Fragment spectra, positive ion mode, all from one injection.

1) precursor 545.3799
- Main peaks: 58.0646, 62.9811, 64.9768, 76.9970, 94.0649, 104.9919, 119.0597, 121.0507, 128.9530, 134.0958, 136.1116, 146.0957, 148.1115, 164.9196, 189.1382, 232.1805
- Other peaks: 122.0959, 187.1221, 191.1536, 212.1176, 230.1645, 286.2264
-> Small ions: 121.0507 C5H5N4+, 94.0649 C6H8N+. RT = 1312 s

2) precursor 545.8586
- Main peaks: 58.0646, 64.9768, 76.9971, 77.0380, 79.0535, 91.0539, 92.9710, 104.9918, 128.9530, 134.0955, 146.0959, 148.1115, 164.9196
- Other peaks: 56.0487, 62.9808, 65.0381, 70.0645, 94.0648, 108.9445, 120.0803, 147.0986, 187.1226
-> Small ions: 94.0648 C6H8N+, 91.0539 C7H7+. RT = 1312 s

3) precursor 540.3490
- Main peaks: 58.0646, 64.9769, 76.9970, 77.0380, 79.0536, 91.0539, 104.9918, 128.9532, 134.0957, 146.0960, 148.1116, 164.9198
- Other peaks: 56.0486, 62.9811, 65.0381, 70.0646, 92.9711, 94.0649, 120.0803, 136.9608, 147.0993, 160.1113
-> Small ions: 94.0649 C6H8N+, 91.0539 C7H7+. RT = 1313 s

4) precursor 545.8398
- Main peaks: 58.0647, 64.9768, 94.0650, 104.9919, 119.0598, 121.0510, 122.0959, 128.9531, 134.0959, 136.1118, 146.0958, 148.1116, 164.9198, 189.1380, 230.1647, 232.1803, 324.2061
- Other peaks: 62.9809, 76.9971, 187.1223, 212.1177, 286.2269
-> Small ions: 136.1118 C9H14N+, 121.0510 C5H5N4+, 94.0650 C6H8N+. RT = 1313 s

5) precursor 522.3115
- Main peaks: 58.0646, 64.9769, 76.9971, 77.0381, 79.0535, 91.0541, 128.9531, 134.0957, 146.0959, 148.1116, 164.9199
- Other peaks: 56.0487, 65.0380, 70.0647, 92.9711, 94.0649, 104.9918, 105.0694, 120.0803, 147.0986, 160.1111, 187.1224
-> Small ions: 94.0649 C6H8N+, 91.0541 C7H7+, 70.0647 C4H8N+. RT = 1314 s

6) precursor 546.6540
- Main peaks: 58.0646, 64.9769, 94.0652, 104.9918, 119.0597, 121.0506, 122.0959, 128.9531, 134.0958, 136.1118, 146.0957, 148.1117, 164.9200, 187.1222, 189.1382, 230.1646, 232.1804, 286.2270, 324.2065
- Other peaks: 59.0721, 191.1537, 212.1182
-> Small ions: 136.1118 C9H14N+, 121.0506 C5H5N4+, 94.0652 C6H8N+. RT = 1314 s

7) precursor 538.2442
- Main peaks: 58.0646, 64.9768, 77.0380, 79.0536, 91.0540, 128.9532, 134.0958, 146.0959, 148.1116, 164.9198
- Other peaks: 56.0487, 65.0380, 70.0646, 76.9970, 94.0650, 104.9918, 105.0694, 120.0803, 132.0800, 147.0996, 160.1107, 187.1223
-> Small ions: 94.0650 C6H8N+, 91.0540 C7H7+. RT = 1314 s

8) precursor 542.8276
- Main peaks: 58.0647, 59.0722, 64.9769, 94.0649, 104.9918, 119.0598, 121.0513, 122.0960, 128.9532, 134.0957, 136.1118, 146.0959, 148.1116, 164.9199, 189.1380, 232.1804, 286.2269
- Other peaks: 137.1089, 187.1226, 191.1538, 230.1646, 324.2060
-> Small ions: 136.1118 C9H14N+, 121.0513 C5H5N4+, 94.0649 C6H8N+. RT = 1315 s

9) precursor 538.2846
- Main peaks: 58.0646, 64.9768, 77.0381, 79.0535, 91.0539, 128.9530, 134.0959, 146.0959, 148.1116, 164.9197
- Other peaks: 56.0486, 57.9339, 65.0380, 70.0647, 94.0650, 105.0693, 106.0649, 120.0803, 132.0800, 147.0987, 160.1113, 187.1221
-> Small ions: 106.0649 C7H8N+, 94.0650 C6H8N+, 91.0539 C7H7+. RT = 1315 s

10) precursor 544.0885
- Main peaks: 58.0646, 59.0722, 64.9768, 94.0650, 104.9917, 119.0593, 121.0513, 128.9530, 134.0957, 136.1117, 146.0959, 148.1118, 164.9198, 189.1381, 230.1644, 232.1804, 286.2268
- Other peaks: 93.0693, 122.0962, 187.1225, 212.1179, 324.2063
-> Small ions: 148.1118 C10H14N+, 122.0962 C8H12N+, 121.0513 C5H5N4+, 94.0650 C6H8N+. RT = 1316 s

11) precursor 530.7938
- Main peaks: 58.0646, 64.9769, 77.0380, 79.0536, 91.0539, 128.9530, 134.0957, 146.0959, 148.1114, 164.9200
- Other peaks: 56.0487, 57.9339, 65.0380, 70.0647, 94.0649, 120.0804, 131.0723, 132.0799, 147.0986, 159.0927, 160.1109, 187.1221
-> Small ions: 120.0804 C8H10N+, 94.0649 C6H8N+, 91.0539 C7H7+, 70.0647 C4H8N+. RT = 1316 s

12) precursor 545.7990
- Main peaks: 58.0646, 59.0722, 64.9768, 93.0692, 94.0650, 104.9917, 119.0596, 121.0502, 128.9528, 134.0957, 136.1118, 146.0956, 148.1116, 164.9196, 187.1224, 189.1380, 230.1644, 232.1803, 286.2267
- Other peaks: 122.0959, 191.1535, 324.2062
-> Small ions: 136.1118 C9H14N+, 94.0650 C6H8N+. RT = 1317 s

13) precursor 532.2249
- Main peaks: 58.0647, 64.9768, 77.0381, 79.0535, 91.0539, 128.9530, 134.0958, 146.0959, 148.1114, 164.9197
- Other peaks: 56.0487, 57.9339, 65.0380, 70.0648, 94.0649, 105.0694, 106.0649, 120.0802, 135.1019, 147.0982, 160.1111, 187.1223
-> Small ions: 106.0649 C7H8N+, 94.0649 C6H8N+, 91.0539 C7H7+, 70.0648 C4H8N+. RT = 1317 s

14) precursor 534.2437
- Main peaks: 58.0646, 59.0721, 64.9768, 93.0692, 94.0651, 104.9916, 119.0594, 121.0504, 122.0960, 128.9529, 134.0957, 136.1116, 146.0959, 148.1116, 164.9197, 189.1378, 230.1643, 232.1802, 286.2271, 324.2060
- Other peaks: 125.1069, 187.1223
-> Small ions: 94.0651 C6H8N+. RT = 1317 s

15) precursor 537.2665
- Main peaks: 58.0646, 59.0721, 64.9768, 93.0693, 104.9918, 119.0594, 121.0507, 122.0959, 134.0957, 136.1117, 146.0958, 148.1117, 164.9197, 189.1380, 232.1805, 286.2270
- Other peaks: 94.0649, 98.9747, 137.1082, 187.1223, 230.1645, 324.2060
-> Small ions: 121.0507 C5H5N4+, 94.0649 C6H8N+. RT = 1318 s

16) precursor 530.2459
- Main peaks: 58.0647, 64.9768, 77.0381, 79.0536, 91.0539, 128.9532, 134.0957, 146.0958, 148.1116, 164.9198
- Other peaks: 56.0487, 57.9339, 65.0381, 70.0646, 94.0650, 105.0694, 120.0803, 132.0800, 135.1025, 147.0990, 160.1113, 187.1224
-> Small ions: 94.0650 C6H8N+, 91.0539 C7H7+. RT = 1318 s

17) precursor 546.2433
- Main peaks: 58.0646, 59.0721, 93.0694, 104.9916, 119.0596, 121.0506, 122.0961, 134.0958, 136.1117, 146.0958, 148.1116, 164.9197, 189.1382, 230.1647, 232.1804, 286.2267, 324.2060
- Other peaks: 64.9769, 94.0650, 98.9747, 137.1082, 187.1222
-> Small ions: 122.0961 C8H12N+, 121.0506 C5H5N4+, 94.0650 C6H8N+. RT = 1319 s

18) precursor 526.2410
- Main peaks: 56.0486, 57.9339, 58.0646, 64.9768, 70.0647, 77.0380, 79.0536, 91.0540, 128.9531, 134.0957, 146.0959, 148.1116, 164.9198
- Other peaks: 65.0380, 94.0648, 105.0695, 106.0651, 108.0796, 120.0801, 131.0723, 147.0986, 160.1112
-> Small ions: 106.0651 C7H8N+, 105.0695 C8H9+, 94.0648 C6H8N+, 91.0540 C7H7+, 70.0647 C4H8N+. RT = 1319 s

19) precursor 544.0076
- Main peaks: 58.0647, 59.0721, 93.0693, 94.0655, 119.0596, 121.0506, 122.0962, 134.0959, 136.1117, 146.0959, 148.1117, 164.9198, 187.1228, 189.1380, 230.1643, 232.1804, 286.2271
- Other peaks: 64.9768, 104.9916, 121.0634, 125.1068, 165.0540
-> Small ions: 122.0962 C8H12N+, 121.0506 C5H5N4+, 94.0655 C6H8N+. RT = 1320 s

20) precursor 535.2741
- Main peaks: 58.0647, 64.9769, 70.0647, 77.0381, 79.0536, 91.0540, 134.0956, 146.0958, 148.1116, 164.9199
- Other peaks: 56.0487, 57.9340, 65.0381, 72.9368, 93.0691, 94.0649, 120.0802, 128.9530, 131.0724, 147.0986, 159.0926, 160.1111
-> Small ions: 94.0649 C6H8N+, 91.0540 C7H7+, 70.0647 C4H8N+, 58.0647 C3H8N+. RT = 1320 s

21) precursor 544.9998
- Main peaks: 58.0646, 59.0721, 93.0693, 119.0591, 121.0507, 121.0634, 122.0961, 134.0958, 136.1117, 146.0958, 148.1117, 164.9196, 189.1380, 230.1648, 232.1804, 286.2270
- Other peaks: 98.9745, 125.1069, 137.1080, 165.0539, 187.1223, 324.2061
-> Small ions: 122.0961 C8H12N+, 121.0507 C5H5N4+. RT = 1320 s

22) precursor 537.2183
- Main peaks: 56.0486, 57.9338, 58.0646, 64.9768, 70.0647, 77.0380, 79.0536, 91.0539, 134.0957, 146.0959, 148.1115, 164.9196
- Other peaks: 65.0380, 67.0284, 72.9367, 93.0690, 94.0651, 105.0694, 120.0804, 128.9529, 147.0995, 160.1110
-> Small ions: 94.0651 C6H8N+, 91.0539 C7H7+. RT = 1321 s

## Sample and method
Species named by the depositors: Water
Sample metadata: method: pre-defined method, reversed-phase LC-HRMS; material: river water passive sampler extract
Keywords: Network
